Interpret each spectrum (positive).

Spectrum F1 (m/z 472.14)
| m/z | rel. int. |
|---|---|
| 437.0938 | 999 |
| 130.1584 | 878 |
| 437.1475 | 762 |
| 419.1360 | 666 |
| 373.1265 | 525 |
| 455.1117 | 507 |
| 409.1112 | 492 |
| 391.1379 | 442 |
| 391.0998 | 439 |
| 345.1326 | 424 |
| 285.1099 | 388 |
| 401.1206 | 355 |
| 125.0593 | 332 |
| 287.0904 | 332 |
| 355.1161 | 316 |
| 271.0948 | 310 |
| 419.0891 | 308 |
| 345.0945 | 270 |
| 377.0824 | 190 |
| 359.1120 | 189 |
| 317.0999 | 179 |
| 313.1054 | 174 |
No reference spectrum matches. Formula: undetermined. Fragments with one fitting formula: 130.1584 C8H20N+, 125.0593 C7H9O2+. RT 2.9 min.

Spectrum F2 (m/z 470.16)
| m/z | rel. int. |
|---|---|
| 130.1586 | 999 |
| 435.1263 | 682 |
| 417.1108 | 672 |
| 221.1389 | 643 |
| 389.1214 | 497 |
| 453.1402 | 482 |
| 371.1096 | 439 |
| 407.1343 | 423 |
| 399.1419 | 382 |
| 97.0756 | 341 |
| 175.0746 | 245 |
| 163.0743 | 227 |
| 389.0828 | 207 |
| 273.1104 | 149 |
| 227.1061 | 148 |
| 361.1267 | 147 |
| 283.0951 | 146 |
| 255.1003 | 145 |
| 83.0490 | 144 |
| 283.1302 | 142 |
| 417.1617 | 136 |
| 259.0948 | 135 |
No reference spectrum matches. Formula: undetermined. Fragments with one fitting formula: 130.1586 C8H20N+, 97.0756 C5H9N2+, 83.0490 C5H7O+. RT 3.0 min.

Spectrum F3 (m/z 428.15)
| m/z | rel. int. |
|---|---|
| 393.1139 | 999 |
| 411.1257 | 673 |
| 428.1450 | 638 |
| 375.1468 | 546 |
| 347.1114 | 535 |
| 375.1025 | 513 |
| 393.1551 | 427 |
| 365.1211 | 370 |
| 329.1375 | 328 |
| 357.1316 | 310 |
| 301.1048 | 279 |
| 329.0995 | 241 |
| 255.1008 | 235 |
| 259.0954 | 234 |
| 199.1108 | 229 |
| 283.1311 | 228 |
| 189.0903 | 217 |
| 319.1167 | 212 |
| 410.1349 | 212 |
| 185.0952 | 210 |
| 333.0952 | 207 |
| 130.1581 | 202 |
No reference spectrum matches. Formula: undetermined. Fragments with one fitting formula: 130.1581 C8H20N+. RT 2.9 min.

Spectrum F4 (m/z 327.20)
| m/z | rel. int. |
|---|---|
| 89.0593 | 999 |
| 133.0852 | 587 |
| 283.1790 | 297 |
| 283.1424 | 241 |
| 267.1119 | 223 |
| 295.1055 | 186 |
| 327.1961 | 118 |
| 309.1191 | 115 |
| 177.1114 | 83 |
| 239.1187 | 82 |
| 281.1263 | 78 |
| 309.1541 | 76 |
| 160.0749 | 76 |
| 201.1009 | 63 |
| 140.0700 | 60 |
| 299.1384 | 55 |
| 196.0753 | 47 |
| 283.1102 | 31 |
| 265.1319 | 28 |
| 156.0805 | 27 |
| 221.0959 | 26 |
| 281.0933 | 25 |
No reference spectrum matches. Formula: undetermined. Fragments with one fitting formula: 133.0852 C6H13O3+, 89.0593 C4H9O2+. RT 3.2 min.

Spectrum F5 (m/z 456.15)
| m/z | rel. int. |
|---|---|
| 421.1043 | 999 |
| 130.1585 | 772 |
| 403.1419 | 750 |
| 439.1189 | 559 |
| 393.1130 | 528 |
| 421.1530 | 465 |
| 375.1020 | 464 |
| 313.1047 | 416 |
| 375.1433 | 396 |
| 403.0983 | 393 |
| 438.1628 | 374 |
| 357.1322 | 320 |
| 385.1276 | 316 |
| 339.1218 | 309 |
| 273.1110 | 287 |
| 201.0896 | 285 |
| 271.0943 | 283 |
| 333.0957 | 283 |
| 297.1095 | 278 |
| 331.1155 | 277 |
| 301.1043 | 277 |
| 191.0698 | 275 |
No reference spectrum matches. Formula: undetermined. Fragments with one fitting formula: 130.1585 C8H20N+. RT 2.9 min.

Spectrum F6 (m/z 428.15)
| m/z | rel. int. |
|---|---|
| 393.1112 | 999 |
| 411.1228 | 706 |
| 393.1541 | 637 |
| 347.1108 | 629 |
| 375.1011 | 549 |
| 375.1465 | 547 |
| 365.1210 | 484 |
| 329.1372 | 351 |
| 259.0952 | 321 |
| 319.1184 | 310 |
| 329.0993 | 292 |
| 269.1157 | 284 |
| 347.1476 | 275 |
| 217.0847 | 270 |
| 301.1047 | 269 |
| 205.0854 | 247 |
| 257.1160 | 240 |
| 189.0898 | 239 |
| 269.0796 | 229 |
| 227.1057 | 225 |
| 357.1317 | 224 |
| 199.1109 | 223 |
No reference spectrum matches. Formula: undetermined. RT 3.1 min.

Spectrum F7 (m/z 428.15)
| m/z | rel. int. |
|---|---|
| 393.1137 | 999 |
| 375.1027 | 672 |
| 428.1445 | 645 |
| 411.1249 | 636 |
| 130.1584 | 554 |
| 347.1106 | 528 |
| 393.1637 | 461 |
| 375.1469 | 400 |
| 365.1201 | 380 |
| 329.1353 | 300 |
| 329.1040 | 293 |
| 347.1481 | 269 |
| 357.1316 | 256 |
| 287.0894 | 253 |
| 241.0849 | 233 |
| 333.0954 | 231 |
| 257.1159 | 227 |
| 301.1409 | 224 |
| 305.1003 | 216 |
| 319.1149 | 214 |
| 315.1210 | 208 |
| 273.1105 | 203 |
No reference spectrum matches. Formula: undetermined. Fragments with one fitting formula: 130.1584 C8H20N+. RT 3.0 min.

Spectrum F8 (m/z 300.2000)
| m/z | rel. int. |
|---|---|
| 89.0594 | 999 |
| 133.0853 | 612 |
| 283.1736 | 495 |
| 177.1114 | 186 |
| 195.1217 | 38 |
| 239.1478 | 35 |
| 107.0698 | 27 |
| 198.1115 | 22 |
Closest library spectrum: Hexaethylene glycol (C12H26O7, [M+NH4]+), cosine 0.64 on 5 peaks; too weak to name it. Formula: undetermined. Fragments with one fitting formula: 89.0594 C4H9O2+. RT 2.8 min.

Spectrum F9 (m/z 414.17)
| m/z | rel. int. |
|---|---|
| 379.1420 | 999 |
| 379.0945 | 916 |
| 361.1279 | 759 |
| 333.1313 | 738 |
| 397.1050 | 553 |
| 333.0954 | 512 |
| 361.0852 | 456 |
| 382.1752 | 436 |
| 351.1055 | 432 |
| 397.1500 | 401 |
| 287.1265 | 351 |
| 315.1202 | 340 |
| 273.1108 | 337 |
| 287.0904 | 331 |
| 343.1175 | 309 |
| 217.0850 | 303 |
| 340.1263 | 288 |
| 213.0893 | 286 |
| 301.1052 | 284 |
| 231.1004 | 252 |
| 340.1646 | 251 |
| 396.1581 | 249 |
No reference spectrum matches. Formula: undetermined. RT 2.8 min.

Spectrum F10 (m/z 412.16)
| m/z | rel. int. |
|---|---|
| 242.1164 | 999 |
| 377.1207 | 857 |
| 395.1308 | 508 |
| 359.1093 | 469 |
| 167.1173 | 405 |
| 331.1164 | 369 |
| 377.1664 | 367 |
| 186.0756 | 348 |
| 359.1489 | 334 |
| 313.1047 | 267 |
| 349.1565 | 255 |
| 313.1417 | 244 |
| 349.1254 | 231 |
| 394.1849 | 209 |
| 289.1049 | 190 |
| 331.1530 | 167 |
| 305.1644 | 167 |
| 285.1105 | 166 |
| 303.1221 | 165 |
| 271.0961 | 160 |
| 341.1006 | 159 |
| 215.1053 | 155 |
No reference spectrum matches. Formula: undetermined. Fragments with one fitting formula: 167.1173 C9H15N2O+. RT 3.2 min.

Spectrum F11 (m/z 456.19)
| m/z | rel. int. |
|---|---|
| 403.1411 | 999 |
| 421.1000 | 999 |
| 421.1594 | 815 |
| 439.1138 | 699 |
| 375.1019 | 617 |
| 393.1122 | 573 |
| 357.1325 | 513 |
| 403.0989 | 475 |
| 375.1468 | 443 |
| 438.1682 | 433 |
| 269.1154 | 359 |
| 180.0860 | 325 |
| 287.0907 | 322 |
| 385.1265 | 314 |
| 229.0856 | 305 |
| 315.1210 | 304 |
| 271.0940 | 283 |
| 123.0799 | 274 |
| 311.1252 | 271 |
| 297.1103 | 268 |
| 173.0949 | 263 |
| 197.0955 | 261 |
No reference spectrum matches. Formula: undetermined. Fragments with one fitting formula: 173.0949 C12H13O+, 123.0799 C8H11O+. RT 3.2 min.

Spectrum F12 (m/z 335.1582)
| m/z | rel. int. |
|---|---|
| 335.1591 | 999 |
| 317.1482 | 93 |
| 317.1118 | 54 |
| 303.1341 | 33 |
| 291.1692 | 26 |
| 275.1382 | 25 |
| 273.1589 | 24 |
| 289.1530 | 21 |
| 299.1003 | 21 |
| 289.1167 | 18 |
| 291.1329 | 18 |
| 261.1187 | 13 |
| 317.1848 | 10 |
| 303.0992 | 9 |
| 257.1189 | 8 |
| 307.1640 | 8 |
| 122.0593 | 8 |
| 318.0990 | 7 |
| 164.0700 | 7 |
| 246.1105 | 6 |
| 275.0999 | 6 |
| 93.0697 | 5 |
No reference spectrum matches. Formula: undetermined. Fragments with one fitting formula: 122.0593 C7H8NO+, 93.0697 C7H9+. RT 3.1 min.

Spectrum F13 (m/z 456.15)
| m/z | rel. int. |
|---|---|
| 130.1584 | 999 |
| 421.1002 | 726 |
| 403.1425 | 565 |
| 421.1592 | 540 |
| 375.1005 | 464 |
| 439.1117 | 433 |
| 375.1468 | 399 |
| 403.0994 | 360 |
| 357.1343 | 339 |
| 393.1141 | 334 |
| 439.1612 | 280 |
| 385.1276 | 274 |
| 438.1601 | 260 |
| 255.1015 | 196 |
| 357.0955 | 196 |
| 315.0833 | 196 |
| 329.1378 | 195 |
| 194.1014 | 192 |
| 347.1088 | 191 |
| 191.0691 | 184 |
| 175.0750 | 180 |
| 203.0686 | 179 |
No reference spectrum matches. Formula: undetermined. Fragments with one fitting formula: 130.1584 C8H20N+. RT 3.0 min.

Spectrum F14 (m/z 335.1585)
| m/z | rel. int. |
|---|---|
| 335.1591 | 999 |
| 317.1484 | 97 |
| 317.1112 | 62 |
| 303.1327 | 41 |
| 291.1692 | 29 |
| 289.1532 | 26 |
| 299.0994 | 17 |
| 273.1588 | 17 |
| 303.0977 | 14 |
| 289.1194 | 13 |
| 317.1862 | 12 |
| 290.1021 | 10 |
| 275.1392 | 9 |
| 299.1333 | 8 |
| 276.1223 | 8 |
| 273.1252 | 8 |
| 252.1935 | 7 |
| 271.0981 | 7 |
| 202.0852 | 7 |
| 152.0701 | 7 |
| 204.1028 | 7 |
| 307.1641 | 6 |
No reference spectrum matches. Formula: undetermined. Fragments with one fitting formula: 152.0701 C8H10NO2+. RT 3.0 min.

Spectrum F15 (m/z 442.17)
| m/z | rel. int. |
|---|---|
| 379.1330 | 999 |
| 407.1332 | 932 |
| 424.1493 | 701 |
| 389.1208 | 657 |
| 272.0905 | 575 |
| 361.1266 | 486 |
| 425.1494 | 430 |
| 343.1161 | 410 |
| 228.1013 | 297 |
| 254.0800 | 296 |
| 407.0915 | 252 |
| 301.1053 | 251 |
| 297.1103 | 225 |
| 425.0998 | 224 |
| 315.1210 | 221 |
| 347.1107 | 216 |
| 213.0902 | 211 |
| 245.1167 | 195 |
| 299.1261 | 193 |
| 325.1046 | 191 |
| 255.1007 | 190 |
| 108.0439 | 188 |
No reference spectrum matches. Formula: undetermined. Fragments with one fitting formula: 108.0439 C6H6NO+. RT 3.2 min.

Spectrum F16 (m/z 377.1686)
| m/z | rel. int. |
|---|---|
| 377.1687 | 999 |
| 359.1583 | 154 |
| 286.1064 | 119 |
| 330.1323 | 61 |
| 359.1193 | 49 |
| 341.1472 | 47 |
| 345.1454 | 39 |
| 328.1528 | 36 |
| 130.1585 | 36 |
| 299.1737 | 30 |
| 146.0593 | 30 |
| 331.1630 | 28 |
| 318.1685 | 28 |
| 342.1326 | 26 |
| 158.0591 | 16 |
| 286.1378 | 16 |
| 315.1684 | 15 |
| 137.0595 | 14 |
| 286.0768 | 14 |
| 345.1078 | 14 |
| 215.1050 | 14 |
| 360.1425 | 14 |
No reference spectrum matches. Formula: undetermined. Fragments with one fitting formula: 137.0595 C8H9O2+, 130.1585 C8H20N+. RT 3.0 min.

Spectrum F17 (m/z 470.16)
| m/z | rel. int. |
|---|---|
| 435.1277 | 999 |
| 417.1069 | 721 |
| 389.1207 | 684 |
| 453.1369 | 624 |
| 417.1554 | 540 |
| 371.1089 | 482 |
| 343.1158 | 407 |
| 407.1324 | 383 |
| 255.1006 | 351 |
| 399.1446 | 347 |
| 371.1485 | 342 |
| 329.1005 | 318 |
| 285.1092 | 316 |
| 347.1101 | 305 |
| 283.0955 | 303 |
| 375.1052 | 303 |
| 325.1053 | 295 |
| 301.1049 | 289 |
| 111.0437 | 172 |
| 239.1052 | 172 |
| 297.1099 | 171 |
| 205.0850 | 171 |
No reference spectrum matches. Formula: undetermined. Fragments with one fitting formula: 111.0437 C6H7O2+. RT 3.1 min.

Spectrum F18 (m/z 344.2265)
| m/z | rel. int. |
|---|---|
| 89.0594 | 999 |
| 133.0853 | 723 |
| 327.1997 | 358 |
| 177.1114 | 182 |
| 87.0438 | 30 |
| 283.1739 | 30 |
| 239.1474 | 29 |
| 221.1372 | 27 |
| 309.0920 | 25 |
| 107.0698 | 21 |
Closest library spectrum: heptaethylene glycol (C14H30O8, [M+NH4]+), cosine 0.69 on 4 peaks; too weak to name it. Formula: undetermined. Fragments with one fitting formula: 133.0853 C6H13O3+, 89.0594 C4H9O2+. RT 3.0 min.

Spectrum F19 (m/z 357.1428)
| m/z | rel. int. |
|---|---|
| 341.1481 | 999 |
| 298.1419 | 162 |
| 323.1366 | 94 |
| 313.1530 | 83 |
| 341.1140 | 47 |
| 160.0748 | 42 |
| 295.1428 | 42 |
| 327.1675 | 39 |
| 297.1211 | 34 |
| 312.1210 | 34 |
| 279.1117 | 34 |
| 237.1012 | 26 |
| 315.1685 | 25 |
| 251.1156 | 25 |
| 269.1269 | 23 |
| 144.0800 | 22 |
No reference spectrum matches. Formula: undetermined. RT 2.9 min.

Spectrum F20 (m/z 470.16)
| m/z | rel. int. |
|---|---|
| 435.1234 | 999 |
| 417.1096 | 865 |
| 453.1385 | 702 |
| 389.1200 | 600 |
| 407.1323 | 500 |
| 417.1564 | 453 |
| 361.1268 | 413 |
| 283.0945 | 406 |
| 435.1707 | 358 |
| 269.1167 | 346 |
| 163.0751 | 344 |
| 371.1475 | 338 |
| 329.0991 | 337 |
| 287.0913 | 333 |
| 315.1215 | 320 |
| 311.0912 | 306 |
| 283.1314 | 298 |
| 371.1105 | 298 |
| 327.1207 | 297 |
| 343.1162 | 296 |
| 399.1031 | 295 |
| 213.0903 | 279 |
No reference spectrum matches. Formula: undetermined. RT 3.2 min.

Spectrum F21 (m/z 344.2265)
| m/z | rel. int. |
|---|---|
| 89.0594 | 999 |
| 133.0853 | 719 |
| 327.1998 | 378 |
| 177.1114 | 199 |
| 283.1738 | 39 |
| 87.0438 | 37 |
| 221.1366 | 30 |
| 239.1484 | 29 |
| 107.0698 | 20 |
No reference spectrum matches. Formula: undetermined. Fragments with one fitting formula: 133.0853 C6H13O3+, 89.0594 C4H9O2+. RT 3.1 min.

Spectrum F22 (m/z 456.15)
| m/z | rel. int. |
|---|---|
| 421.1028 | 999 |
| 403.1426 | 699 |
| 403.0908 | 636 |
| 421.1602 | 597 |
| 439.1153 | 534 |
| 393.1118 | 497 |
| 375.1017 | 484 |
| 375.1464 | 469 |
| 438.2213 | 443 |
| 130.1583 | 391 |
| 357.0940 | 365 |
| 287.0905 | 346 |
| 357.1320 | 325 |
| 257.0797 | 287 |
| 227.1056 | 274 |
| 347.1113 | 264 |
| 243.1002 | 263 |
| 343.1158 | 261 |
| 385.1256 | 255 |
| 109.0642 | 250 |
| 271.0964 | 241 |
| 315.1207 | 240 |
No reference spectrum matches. Formula: undetermined. Fragments with one fitting formula: 130.1583 C8H20N+, 109.0642 C7H9O+. RT 3.0 min.

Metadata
Source given for the study: environmental samples
Instrument: Q Exactive
Setting: Amazon rain-forest soil
Method: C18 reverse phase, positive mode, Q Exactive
Material: soil dissolved organic matter
Extract: solid phase extraction (PPL), methanol
Project: Soil DOM
